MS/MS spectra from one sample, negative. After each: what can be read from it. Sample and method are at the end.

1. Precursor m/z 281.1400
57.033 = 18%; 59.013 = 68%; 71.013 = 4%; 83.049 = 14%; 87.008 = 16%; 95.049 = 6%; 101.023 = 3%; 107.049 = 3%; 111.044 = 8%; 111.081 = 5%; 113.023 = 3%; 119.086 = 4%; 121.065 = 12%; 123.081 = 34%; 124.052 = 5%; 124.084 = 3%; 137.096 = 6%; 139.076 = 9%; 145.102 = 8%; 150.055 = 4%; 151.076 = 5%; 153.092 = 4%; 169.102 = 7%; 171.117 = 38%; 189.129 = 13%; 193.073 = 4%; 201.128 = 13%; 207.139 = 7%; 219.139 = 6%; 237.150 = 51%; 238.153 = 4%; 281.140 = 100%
Mass differences fit CO2 to 237.150. Fragments: 237.150 C14H21O3-, 171.117 C13H15-. Ion C15H21O5-, likely [M-H]- of C15H22O5; structure open. Likely class: Prenol lipids. (p = 0.98). CE 27.5.
Possible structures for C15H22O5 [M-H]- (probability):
- CC(C=CC1(O)C2(C)COC1(C)CC(O)C2)=CC(=O)O (43%)
- CC(C=CC1CC2(CO2)CC(CC(=O)O)O1)=CCCO (9%)
- none of these (48%)

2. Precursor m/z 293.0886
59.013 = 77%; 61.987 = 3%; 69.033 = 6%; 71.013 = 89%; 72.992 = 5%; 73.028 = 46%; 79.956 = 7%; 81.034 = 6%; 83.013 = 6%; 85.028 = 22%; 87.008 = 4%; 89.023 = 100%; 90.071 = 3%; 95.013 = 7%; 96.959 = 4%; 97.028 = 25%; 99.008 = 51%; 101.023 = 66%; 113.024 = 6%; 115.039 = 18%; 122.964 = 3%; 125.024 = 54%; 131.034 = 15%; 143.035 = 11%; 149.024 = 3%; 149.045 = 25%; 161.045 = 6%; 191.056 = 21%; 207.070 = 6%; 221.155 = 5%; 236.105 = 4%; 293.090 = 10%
Ranked ion formulas (unconfirmed): C12H13N4O5- (score 0.54, explains 93%). The first would be C12H14N4O5 as [M-H]-. Under C12H13N4O5-: assigned ions: 161.045 C6H9O5-, 149.045 C5H9O5-, 143.035 C6H7O4-, 125.024 C6H5O3-. CE 27.5.

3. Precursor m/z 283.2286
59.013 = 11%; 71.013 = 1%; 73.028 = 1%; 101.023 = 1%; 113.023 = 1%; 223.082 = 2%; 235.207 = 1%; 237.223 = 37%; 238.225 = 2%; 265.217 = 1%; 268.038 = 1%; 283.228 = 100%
Mass differences fit CH2O2 to 237.223. Ranked ion formulas (unconfirmed): C17H31O3- (score 0.76, explains 44%). CE 27.5.

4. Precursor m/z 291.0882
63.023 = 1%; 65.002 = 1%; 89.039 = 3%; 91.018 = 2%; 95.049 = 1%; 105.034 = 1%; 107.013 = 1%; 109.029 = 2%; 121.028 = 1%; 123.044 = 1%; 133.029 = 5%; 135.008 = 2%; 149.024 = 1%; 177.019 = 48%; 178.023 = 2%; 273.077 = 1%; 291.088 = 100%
Ranked ion formulas (unconfirmed): C15H15O6- (score 0.73, explains 32%). The first would be C15H16O6 as [M-H]-. CE 27.5.

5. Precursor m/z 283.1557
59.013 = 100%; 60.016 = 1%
Ion C15H23O5-, likely [M-H]- of C15H24O5; structure open. CE 27.5.

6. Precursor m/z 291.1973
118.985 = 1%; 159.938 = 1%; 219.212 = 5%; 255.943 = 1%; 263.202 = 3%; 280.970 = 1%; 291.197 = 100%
Mass differences fit CO to 263.202. Ranked ion formulas (unconfirmed): C18H27O3- (score 0.31, explains 50%). CE 27.5.

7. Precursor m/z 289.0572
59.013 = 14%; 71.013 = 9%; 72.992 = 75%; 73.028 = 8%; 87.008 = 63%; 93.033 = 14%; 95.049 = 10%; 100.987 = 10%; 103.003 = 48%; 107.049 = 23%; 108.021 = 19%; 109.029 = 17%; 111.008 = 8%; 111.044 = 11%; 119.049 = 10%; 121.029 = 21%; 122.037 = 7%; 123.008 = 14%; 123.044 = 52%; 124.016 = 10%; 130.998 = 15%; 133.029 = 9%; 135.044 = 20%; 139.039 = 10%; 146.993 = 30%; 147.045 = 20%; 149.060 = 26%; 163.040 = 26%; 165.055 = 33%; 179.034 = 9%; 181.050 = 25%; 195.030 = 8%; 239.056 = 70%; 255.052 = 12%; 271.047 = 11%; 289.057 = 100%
Mass differences fit H2O to 271.047. Peaks explained: 181.050 C9H9O4-, 165.055 C9H9O3-, 163.040 C9H7O3-, 149.060 C9H9O2-, 146.993 C4H3O6-, 123.044 C7H7O2-. Ion C11H13O9-, likely [M-H]- of C11H14O9; structure open. CE 27.5.

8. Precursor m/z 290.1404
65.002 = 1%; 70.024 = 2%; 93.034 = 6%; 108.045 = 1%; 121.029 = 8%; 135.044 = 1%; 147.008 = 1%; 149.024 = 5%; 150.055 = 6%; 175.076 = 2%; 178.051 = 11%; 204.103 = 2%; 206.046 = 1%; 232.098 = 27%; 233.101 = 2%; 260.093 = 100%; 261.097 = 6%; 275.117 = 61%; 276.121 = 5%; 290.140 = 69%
Ranked ion formulas (unconfirmed): C16H20NO4- (score 0.63, explains 62%). The first would be C16H21NO4 as [M-H]-. Under C16H20NO4-: fragment formulas: 260.093 C14H14NO4-, 232.098 C13H14NO3-. CE 27.5.

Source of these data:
Species named by the depositors: Ormosia hosiei
MS platform: Q Exactive
Dataset: Reference metabolome of Ormosia hosiei, several tissues, redundant spectra removed
